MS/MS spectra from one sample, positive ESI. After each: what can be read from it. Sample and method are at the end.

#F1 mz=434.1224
184.0418, 999 [C8H10NO2S+]; 231.0442, 848; 185.0258, 758 [C8H9O3S+]; 287.0678, 747; 127.0382, 667 [C6H7O3+]; 116.0184, 369; 131.0178, 335; 159.0105, 335 [C6H7O3S+]; 179.0460, 335 [C8H7N2O3+]; 217.0611, 327 [C11H9N2O3+]; 162.0206, 322; 305.0834, 319; 203.0531, 314 [C12H11OS+]; 94.0636, 304; 163.0390, 296 [C9H7O3+]; 245.0570, 278; 251.1378, 270 [C13H19N2O3+]; 130.0499, 265 [C5H8NO3+]; 257.0751, 260; 114.0371, 254 [C5H8NS+]; 156.0680, 246 [C10H8N2+•]; 187.0487, 239 [C10H7N2O2+]
Assignment: Likely formula C16H23N3O9S ([M+H]+, ion C16H24N3O9S+). Likely class: Carboxylic acids and derivatives. RT 2.6 min.

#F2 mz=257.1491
147.0899, 999; 165.1033, 877 [C9H13N2O+ (C3H8O3 lost)]; 145.0754, 702 [C9H9N2+]; 221.1277, 617 [C12H17N2O2+ (2 H2O lost)]; 107.0596, 597 [C6H7N2+]; 239.1383, 567 [C12H19N2O3+ (H2O lost)]; 132.0678, 472 [C8H8N2+•]; 203.1162, 472 [C12H15N2O+ (3 H2O lost)]; 146.0837, 370 [C9H10N2+•]; 148.0956, 344; 149.1053, 337; 121.0760, 331 [C7H9N2+]; 131.0611, 329 [C8H7N2+]; 177.0997, 320; 133.0738, 309; 222.1284, 306; 159.0923, 278 [C10H11N2+ (C2H10O4 lost)]; 257.1517, 278 [C12H21N2O4+ (precursor)]; 158.0987, 267; 191.1200, 245; 164.0944, 241 [C9H12N2O+•]; 142.0481, 238
Assignment: [M+H]+ of C12H20N2O4; a weak lead is 4-[5-(3,4-dihydroxybutyl)pyrazin-2-yl]butane-1,2-diol, OCC(O)CCc1cnc(CCC(O)CO)cn1 or something close to it. Likely class: Diazines. RT 2.4 min.
Chance of each structure for C12H20N2O4 [M+H]+: 4-[5-(3,4-dihydroxybutyl)pyrazin-2-yl]butane-1,2-diol, OCC(O)CCc1cnc(CCC(O)CO)cn1: 24%; something else: 76%

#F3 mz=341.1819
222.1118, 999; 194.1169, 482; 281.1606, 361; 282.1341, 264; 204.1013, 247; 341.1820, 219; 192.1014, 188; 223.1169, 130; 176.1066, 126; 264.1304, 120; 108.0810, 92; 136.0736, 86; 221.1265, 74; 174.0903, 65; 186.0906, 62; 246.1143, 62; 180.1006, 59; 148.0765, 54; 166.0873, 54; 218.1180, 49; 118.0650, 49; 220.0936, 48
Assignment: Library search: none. Ranked ion formulas (unconfirmed): C15H25N4O5+ 0.53. The first would be C15H24N4O5 as [M+H]+. If C15H25N4O5+: fragment formulas: 282.1341 C14H20NO5+, 281.1606 C13H21N4O3+, 222.1118 C12H16NO3+, 220.0936 C7H14N3O5+, 218.1180 C13H16NO2+, 204.1013 C12H14NO2+, 194.1169 C11H16NO2+, 192.1014 C11H14NO2+, 186.0906 C12H12NO+, 176.1066 C11H14NO+, 174.0903 C11H12NO+, 166.0873 C9H12NO2+, 148.0765 C9H10NO+, 118.0650 C8H8N+, 108.0810 C7H10N+. Losses from the precursor: C2H4O2 to 281.1606. RT 2.4 min.

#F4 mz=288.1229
202.0863, 999 [C12H12NO2+ (C4H6O2 lost)]; 288.1237, 263 [C16H18NO4+ (precursor)]; 172.0744, 211 [C11H10NO+]; 203.0882, 168; 173.0787, 90; 184.0756, 75 [C12H10NO+]; 107.0500, 50 [C7H7O+]; 180.0646, 45 [C9H10NO3+]; 149.0695, 45; 138.9983, 44; 179.0870, 43; 135.0644, 40; 159.0699, 37; 161.1034, 37; 204.0900, 37; 217.1019, 37; 127.0425, 37; 133.0785, 35; 135.0948, 35; 147.0882, 35; 108.0476, 34; 151.0864, 31
Assignment: Likely formula C16H17NO4 ([M+H]+, ion C16H18NO4+). RT 1.9 min.
Chance of each structure for C16H17NO4 [M+H]+: flexinine, OC1CC2N3CCC2(c2cc4c(cc2C3)OCO4)C2OC12: 11%; C=COc1ccc2c(C)cc(=O)n(CC3OCCO3)c2c1: 4%; something else: 85%

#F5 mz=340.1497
175.0870, 999 [C10H11N2O+]; 193.0964, 914 [C10H13N2O2+]; 211.1070, 594 [C10H15N2O3+]; 147.0919, 411 [C9H11N2+]; 340.1507, 271 [C15H22N3O6+ (precursor)]; 133.0758, 247 [C8H9N2+]; 277.1151, 227; 121.0764, 212 [C7H9N2+]; 187.0826, 198; 163.0863, 173 [C9H11N2O+]; 207.1208, 170; 149.0697, 167 [C8H9N2O+]; 122.0581, 152; 176.0938, 150 [C10H12N2O+•]; 231.1111, 147 [C13H15N2O2+]; 173.0695, 142 [C10H9N2O+]; 322.1426, 141; 213.1131, 138; 132.0670, 131 [C8H8N2+•]; 150.0202, 131; 259.1009, 130; 305.1070, 128
Assignment: Likely formula C15H21N3O6 ([M+H]+, ion C15H22N3O6+). RT 1.9 min.

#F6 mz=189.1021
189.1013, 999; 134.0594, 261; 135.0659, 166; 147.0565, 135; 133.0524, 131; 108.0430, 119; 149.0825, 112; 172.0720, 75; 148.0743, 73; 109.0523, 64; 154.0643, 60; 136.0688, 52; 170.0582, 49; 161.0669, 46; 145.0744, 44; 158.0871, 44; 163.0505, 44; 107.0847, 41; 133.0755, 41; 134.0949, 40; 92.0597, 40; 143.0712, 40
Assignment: Likely formula C11H12N2O ([M+H]+, ion C11H13N2O+). RT 2.0 min.

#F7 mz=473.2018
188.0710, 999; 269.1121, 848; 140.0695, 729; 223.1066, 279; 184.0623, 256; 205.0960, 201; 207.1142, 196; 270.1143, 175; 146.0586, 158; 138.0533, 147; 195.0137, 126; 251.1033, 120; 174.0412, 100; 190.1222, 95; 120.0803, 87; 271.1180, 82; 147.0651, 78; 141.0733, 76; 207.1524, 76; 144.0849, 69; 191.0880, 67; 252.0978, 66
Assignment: Best ion formula, uncertain: C22H33O11+. The call may need more than this one scan. Much of the strong signal is not assigned to this ion. RT 2.2 min.

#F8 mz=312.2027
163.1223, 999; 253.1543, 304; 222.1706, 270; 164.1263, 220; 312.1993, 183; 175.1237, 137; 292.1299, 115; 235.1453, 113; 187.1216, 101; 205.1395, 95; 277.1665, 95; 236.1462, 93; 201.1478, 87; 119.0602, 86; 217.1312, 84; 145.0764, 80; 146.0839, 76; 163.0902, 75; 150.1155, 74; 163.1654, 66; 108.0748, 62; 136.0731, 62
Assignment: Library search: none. Ranked ion formulas (unconfirmed): C14H26N5O3+ 0.74. The first would be C14H25N5O3 as [M+H]+. If C14H26N5O3+: main product ions: 277.1665 C14H21N4O2+, 253.1543 C13H21N2O3+, 235.1453 C13H19N2O2+, 222.1706 C11H20N5+, 201.1478 C11H21O3+, 187.1216 C12H15N2+, 175.1237 C11H15N2+, 163.1223 C10H15N2+, 145.0764 C9H9N2+, 119.0602 C7H7N2+. RT 2.6 min.

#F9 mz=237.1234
179.0813, 999 [C9H11N2O2+ (C3H6O lost)]; 133.0774, 309; 148.1133, 305; 217.0986, 274; 135.0899, 229; 131.0592, 218 [C8H7N2+]; 151.0866, 215 [C8H11N2O+ (C4H6O2 lost)]; 160.0767, 184 [C10H10NO+ (C2H7NO2 lost)]; 137.0717, 157 [C7H9N2O+]; 118.0644, 144 [C8H8N+]; 109.0777, 143; 108.0438, 120 [C6H6NO+]; 192.1034, 113; 220.0983, 113 [C12H14NO3+ (NH3 lost)]; 179.1162, 110; 163.1192, 105; 191.1176, 103 [C11H15N2O+ (CH2O2 lost)]; 149.1079, 102 [C9H13N2+ (C3H4O3 lost)]; 219.1188, 101; 204.0796, 100; 134.0802, 97; 175.1195, 97
Assignment: Likely formula C12H16N2O3 ([M+H]+, ion C12H17N2O3+). RT 2.1 min.

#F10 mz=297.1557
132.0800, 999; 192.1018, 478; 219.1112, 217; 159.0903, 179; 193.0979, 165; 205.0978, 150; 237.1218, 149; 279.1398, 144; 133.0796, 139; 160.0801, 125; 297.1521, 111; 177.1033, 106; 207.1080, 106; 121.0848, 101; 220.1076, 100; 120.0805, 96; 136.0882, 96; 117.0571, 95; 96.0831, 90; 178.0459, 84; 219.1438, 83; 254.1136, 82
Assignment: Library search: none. Ranked ion formulas (unconfirmed): C13H21N4O4+ 0.13. By mass alone: 121.0848 C5H13O3+, 120.0805 C8H10N+. RT 2.5 min.

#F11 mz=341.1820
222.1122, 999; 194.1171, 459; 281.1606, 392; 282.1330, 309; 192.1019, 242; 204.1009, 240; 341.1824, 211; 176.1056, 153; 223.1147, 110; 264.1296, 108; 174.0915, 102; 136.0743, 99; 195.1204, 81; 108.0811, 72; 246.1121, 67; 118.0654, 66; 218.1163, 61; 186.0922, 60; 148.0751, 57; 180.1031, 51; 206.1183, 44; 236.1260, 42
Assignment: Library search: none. Ranked ion formulas (unconfirmed): C15H25N4O5+ 0.58. The first would be C15H24N4O5 as [M+H]+. If C15H25N4O5+: assigned ions: 282.1330 C14H20NO5+, 281.1606 C13H21N4O3+, 246.1121 C14H16NO3+, 222.1122 C12H16NO3+, 206.1183 C12H16NO2+, 204.1009 C12H14NO2+, 194.1171 C11H16NO2+, 192.1019 C11H14NO2+, 186.0922 C12H12NO+, 180.1031 C10H14NO2+, 174.0915 C11H12NO+, 148.0751 C9H10NO+, 118.0654 C8H8N+, 108.0811 C7H10N+. Losses from the precursor: C2H4O2 to 281.1606. RT 2.4 min.

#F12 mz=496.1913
188.0702, 999 [C11H10NO2+]; 205.0960, 217 [C11H13N2O2+]; 146.0591, 202 [C9H8NO+]; 189.0721, 103; 159.0908, 78 [C10H11N2+]; 144.0792, 66; 132.0785, 40; 118.0648, 34; 206.0993, 32; 284.1967, 31
Assignment: Likely formula C22H29N3O10 ([M+H]+, ion C22H30N3O10+). Likely class: Carboxylic acids and derivatives. RT 2.2 min.

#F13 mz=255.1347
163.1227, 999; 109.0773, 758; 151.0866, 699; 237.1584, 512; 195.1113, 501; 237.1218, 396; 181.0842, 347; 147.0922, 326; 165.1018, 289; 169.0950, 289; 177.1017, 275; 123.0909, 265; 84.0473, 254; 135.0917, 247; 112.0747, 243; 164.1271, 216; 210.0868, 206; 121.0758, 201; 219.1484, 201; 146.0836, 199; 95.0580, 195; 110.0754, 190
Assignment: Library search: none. No confident formula. Losses from the precursor: C6H10O4 to 109.0773. By mass alone: 163.1227 C10H15N2+, 121.0758 C7H9N2+. RT 1.9 min.

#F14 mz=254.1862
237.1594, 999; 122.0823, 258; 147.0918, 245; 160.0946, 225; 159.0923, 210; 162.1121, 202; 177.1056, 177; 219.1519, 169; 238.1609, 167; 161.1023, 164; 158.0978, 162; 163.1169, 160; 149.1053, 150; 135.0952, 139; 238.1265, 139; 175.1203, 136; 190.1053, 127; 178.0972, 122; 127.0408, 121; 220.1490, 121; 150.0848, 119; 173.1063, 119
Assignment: Best ion formula, uncertain: C13H24N3O2+. Much of the strong signal is not assigned to this ion. RT 2.3 min.

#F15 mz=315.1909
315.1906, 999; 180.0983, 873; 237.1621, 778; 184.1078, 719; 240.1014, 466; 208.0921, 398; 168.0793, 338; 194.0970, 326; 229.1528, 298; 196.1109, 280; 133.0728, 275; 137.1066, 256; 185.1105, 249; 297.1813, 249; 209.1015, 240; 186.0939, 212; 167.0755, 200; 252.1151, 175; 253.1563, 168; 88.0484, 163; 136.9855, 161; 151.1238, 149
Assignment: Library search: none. No confident formula. Losses from the precursor: H2O to 297.1813. By mass alone: 151.1238 C9H15N2+. RT 2.4 min.

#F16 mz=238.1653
179.1174, 999 [C10H15N2O+ (CH5N3 lost)]; 161.1074, 749 [C10H13N2+ (CH7N3O lost)]; 149.1078, 300 [C9H13N2+ (C2H7N3O lost)]; 135.0922, 185 [C8H11N2+]; 204.1118, 156; 133.0753, 126 [C8H9N2+]; 163.0864, 122 [C9H11N2O+ (C2H9N3 lost)]; 114.0544, 117; 162.1085, 116; 145.0755, 106 [C9H9N2+ (C2H11N3O lost)]; 121.0761, 104 [C7H9N2+]; 238.1638, 104 [C11H20N5O+ (precursor)]; 148.1007, 98; 180.1187, 93; 137.0705, 90 [C7H9N2O+]; 146.0809, 90; 120.0692, 83; 150.1081, 82; 208.1516, 79; 210.1257, 74; 107.0575, 69; 108.0396, 65
Assignment: [M+H]+ of C11H19N5O, probably Argvalin, CC(C)c1ncc(CCCN=C(N)N)[nH]c1=O. RT 2.4 min.
Chance of each structure for C11H19N5O [M+H]+: Argvalin, CC(C)c1ncc(CCCN=C(N)N)[nH]c1=O: 72%; something else: 28%

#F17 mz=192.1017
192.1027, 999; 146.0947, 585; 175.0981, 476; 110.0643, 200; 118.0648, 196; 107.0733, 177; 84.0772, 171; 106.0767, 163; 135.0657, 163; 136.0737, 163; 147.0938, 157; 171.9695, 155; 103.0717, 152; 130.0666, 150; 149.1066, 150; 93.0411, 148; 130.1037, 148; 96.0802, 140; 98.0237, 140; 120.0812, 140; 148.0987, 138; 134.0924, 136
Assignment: Composition C11H14NO2+; not identified further. RT 2.4 min.

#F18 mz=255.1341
148.1115, 999 [C10H14N+]; 175.1230, 303 [C11H15N2+ (CH4O4 lost)]; 133.0865, 222 [C6H13O3+]; 120.0800, 179 [C8H10N+]; 158.0945, 156; 132.0789, 130; 146.0947, 111; 149.1143, 106; 163.1218, 82 [C10H15N2+ (C2H4O4 lost)]; 94.0647, 71 [C6H8N+]; 143.0722, 70; 160.0988, 69; 173.1067, 67 [C11H13N2+ (CH6O4 lost)]; 176.1089, 66; 134.0948, 64; 159.0926, 64 [C10H11N2+ (C2H8O4 lost)]; 122.0584, 63; 84.0811, 61 [C5H10N+]; 148.0738, 61; 147.0958, 57; 164.1068, 48 [C10H14NO+ (C2H5NO3 lost)]; 118.0635, 42
Assignment: Likely formula C12H18N2O4 ([M+H]+, ion C12H19N2O4+). RT 2.1 min.
Chance of each structure for C12H18N2O4 [M+H]+: pyrraline, NC(CCCCn1c(C=O)ccc1CO)C(=O)O: 30%; something else: 70%

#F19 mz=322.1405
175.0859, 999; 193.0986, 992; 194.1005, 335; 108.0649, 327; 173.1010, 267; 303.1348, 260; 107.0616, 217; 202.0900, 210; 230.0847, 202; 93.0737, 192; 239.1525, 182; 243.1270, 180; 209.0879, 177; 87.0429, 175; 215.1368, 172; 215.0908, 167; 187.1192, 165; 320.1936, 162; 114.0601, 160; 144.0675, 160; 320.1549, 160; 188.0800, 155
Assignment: Composition C15H20N3O5+; not identified further. This scan alone may not settle the call. RT 2.3 min.

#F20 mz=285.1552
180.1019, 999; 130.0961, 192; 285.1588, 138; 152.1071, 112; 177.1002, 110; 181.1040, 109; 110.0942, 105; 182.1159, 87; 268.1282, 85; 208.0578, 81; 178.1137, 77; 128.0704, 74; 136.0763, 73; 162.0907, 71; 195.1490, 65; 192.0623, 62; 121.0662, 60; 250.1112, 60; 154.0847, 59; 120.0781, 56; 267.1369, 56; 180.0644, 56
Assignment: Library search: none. Ranked ion formulas (unconfirmed): C12H21N4O4+ 0.40. By mass alone: 136.0763 C8H10NO+. RT 1.9 min.

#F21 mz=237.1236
148.1112, 999 [C10H14N+ (C2H3NO3 lost)]; 179.0808, 764 [C9H11N2O2+ (C3H6O lost)]; 133.0794, 362; 134.0941, 294; 175.1225, 268 [C11H15N2+ (CH2O3 lost)]; 132.0807, 241 [C9H10N+]; 94.0658, 225 [C6H8N+]; 146.0967, 211 [C10H12N+ (C2H5NO3 lost)]; 149.1131, 193; 136.1122, 173 [C9H14N+]; 120.0794, 171; 151.0840, 154; 135.0532, 140; 191.1150, 136; 179.1102, 129; 150.1096, 120; 147.0963, 117; 96.0783, 108; 109.0753, 108 [C6H9N2+]; 201.1000, 106; 161.1082, 98 [C10H13N2+ (C2H4O3 lost)]; 163.0486, 97
Assignment: Likely formula C12H16N2O3 ([M+H]+, ion C12H17N2O3+). RT 2.1 min.

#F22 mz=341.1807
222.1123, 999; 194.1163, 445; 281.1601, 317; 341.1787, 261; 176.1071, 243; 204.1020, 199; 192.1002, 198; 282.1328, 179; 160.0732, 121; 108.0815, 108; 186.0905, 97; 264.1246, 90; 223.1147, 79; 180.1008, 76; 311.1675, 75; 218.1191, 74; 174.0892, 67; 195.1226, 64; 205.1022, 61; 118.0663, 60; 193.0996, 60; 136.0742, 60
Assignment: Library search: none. Ranked ion formulas (unconfirmed): C15H25N4O5+ 0.39. Losses from the precursor: C2H4O2 to 281.1601. By mass alone: 118.0663 C8H8N+, 108.0815 C7H10N+. RT 2.3 min.

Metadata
Organism: Solanum tuberosum
Instrument: maXis Impact
This injection: material: potato tuber; treatment: Chips; method: C18 reversed-phase, positive polarity, maXis Impact; flesh color: Purple; strain: Purple Majesty
Project: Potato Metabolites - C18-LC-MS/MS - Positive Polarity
Keywords: Potato metabolites
